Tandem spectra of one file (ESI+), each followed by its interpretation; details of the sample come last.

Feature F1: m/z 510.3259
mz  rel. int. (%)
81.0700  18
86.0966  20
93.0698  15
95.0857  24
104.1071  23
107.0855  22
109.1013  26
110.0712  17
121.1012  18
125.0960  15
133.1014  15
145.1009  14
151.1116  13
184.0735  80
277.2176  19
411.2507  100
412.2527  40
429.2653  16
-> Small ions: 145.1009 C11H13+, 109.1013 C8H13+, 107.0855 C8H11+, 104.1071 C5H14NO+, 95.0857 C7H11+, 93.0698 C7H9+, 86.0966 C5H12N+, 81.0700 C6H9+. Possible markers: 104.1071 (choline). Retention time: 3.6 min.

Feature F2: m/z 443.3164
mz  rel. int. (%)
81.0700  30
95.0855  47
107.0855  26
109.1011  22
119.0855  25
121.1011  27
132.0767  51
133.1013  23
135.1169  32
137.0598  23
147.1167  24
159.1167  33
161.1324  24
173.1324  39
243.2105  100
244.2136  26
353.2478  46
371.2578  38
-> Small ions: 173.1324 C13H17+, 161.1324 C12H17+, 159.1167 C12H15+, 147.1167 C11H15+, 135.1169 C10H15+, 119.0855 C9H11+, 109.1011 C8H13+, 107.0855 C8H11+, 95.0855 C7H11+, 81.0700 C6H9+. Retention time: 3.6 min.

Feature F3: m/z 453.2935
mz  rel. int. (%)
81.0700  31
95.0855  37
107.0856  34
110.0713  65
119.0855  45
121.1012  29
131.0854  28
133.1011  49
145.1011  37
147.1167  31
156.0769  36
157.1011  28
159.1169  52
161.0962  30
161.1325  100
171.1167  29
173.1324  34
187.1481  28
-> Ion formula probably C24H41N2O6+. This ion alone may not settle the call. Confidence 0.53. Retention time: 3.6 min.
Fragment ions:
  187.1481: C14H19+
  173.1324: C13H17+
  171.1167: C13H15+
  161.1325: C12H17+
  161.0962: C11H13O+
  159.1169: C12H15+
  157.1011: C12H13+
  147.1167: C11H15+
  145.1011: C11H13+
  131.0854: C10H11+
  119.0855: C9H11+
  107.0856: C8H11+
  95.0855: C7H11+
  81.0700: C6H9+

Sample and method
Species: Mus musculus
Mass spectrometer: Q Exactive
Preparation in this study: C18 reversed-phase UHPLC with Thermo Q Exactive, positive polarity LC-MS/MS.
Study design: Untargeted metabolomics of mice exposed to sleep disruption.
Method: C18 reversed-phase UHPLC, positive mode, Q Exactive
Treatment: sleep disruption (group not specified)
Strain: C57BL/6N
Data set: ONR MouseStudy
MassIVE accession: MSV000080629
